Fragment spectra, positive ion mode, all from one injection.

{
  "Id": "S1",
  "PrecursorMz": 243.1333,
  "ms2": [[130.0497, 999, "C5H8NO3+"], [84.0444, 683, "C4H6NO+"], [142.0168, 393], [160.0273, 280], [85.0292, 242], [91.0542, 210, "C7H7+"], [203.0319, 184], [124.0063, 165], [221.0432, 160], [83.0603, 79, "C4H7N2+"], [131.0527, 66], [178.0367, 65], [217.0339, 64], [185.0217, 63]]
}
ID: Ion formula probably C11H19N2O4+. Class: Carboxylic acids and derivatives. A better scan would help confirm this. (p = 0.73). It comes off at 117 s.

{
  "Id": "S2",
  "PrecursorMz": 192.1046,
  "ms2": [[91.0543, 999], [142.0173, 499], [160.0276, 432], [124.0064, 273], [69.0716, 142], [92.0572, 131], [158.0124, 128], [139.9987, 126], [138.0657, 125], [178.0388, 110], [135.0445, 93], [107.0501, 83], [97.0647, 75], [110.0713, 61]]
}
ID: Ion formula C8H18NO2S+; adduct and structure open. A better scan would help confirm this. Some main peaks are unassigned, so the spectrum may be mixed. It comes off at 122 s.

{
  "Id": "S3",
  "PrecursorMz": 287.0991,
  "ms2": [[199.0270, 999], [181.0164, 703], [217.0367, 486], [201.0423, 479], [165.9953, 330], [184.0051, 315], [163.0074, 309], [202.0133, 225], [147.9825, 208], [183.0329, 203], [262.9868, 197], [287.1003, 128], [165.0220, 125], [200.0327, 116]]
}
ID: Reads as calcium adduct ion (CaC7H20N4O4Na+). (p = 0.55). It comes off at 126 s.

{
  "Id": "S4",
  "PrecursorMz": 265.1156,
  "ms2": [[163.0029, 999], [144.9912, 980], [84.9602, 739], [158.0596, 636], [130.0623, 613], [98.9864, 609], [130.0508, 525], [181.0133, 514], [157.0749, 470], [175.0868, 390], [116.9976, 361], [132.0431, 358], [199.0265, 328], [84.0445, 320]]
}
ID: Likely Phenylacetylglutamine, NC(=O)CCC(NC(=O)Cc1ccccc1)C(=O)O (C13H16N2O4, [M+H]+). It comes off at 128 s.

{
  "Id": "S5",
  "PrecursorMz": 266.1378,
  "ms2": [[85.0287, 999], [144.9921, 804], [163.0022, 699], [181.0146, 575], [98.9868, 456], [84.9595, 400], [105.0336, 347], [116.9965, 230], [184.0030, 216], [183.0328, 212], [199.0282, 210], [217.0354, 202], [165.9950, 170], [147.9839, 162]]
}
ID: Ion formula probably C14H20NO4+. Some main peaks are unassigned, so the spectrum may be mixed. It comes off at 137 s.

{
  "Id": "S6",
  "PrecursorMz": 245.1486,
  "ms2": [[130.0492, 999, "C5H8NO3+"], [84.0452, 493], [147.0760, 156, "C5H11N2O3+"], [129.0659, 70, "C5H9N2O2+"], [116.1057, 68, "C6H14NO+"], [83.0600, 61, "C4H7N2+"], [131.0542, 57], [86.0971, 49, "C5H12N+"], [105.0693, 48, "C8H9+"], [116.9960, 45], [180.1360, 44], [91.0538, 42, "C7H7+"], [133.0997, 42, "C10H13+"], [119.0871, 41]]
}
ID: Tentatively hexanoylglutamine, CCCCCC(=O)NC(CCC(N)=O)C(=O)O or a related isomer (C11H20N2O4, [M+H]+). Class: Carboxylic acids and derivatives. A better scan would help confirm this. (p = 0.56). It comes off at 155 s.
Chance of each structure for C11H20N2O4 [M+H]+: hexanoylglutamine, CCCCCC(=O)NC(CCC(N)=O)C(=O)O (39%); isocaproylglutamine, CC(C)CCC(=O)NC(CCC(N)=O)C(=O)O (10%); something else (51%)

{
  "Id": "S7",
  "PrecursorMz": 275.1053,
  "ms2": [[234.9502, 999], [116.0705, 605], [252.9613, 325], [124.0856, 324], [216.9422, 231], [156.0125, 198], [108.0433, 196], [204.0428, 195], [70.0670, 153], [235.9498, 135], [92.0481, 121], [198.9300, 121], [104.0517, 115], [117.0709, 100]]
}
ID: Ion formula probably C11H19N2O4S+. A better scan would help confirm this. Some main peaks are unassigned, so the spectrum may be mixed. It comes off at 157 s.

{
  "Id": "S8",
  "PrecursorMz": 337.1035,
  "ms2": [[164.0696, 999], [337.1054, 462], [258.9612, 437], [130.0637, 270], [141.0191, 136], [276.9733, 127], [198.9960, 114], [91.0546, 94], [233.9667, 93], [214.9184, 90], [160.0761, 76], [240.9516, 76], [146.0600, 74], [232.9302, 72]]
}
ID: Ion formula C18H18NaO5+; adduct and structure open. Another ion of the same compound would help confirm this. Some main peaks are unassigned, so the spectrum may be mixed. It comes off at 165 s.

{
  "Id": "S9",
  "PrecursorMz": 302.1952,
  "ms2": [[81.0702, 999, "C6H9+"], [99.0803, 968, "C6H11O+"], [302.1950, 769, "C15H28NO5+ (precursor)"], [159.0920, 288], [85.0283, 286, "C4H5O2+"], [144.1011, 215, "C7H14NO2+"], [243.1214, 212, "C12H19O5+"], [141.0177, 132, "C6H5O4+"], [132.0798, 115, "C9H10N+"], [145.0489, 80, "C6H9O4+"], [79.0554, 80], [109.0635, 63, "C7H9O+"], [123.0819, 60], [130.0656, 59, "C9H8N+"]]
}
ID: C15H28NO5+; most likely C15H27NO5 as [M+H]+. No structure assigned. (p = 0.88). It comes off at 165 s.
Chance of each structure for C15H27NO5 [M+H]+: CC1CCCC(CC(=O)OC(CC(=O)[O-])C[N+](C)(C)C)O1 (in silico) (12%); CCC1CCC(CC(=O)OC(CC(=O)[O-])C[N+](C)(C)C)O1 (in silico) (3%); something else (85%)

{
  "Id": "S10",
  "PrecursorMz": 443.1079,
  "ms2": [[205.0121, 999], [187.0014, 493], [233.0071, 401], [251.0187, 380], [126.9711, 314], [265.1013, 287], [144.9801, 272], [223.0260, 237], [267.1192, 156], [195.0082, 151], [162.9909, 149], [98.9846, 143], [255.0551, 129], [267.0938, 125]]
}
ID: Tentative formulas, best first: C13H25N4O9P2+ (100% of fragment height). It comes off at 165 s.

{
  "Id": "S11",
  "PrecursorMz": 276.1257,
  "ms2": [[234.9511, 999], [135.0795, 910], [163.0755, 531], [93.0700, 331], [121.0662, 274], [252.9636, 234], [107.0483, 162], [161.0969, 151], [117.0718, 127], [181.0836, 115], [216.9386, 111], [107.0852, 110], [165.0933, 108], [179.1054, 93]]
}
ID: Low-mass fragments fit 107.0852 C8H11+, 93.0700 C7H9+. It comes off at 167 s.

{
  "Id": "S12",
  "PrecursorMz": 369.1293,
  "ms2": [[130.0644, 999, "C9H8N+"], [176.0696, 648, "C10H10NO2+"], [131.0687, 132], [144.9805, 108], [162.9902, 84], [158.9952, 77], [177.0706, 70], [152.9865, 68], [232.9976, 63], [170.0573, 53], [177.0064, 50], [214.9866, 50], [186.9890, 49], [193.1195, 48]]
}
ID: Ion formula probably C16H21N2O8+. A better scan would help confirm this. (p = 0.71). It comes off at 167 s.
Chance of each structure for C16H17NO8 [M+NH4]+: Indolylacetylglucuronide, O=C(Cc1c[nH]c2ccccc12)OC1OC(C(=O)O)C(O)C(O)C1O (8%); O=C(O)Cc1cn(C2OC(C(=O)O)C(O)C(O)C2O)c2ccccc12 (in silico) (3%); something else (89%)

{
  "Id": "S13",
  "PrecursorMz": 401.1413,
  "ms2": [[225.1091, 999, "C10H18NaO4+"], [227.0809, 286], [301.0943, 178], [199.0876, 105], [226.1116, 81], [401.1392, 68, "C16H26NaO10+ (precursor)"], [209.0690, 60], [283.0808, 59, "C13H15O7+"], [223.0611, 55], [243.1054, 55, "C8H19O8+"], [163.0752, 52, "C10H11O2+"], [255.0866, 51, "C12H15O6+"], [325.0967, 48], [149.0952, 46, "C10H13O+"]]
}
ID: C16H26NaO10+; most likely C16H26O10 as [M+Na]+. No structure assigned. Another ion of the same compound would help confirm this. (p = 0.80). It comes off at 168 s.

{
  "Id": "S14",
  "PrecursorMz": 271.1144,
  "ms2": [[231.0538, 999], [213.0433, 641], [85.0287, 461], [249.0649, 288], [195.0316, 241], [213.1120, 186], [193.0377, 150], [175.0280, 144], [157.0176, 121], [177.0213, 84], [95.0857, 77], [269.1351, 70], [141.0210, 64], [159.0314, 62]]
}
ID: Low-mass fragments fit 95.0857 C7H11+, 85.0287 C4H5O2+. It comes off at 179 s.

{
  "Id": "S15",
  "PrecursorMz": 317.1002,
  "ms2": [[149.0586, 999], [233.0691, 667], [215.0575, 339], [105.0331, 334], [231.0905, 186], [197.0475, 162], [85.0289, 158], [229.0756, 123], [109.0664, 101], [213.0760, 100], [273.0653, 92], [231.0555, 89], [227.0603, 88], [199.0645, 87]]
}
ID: Reads as calcium adduct ion (CaC12H20N3O3Na+). (p = 0.55). It comes off at 184 s.

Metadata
Source: Homo sapiens
MS platform: impact
Sample metadata: method: C18 RP-UHPLC, positive mode, Bruker Maxis Impact; material: Urine; clinical group: type 1 diabetes
Project: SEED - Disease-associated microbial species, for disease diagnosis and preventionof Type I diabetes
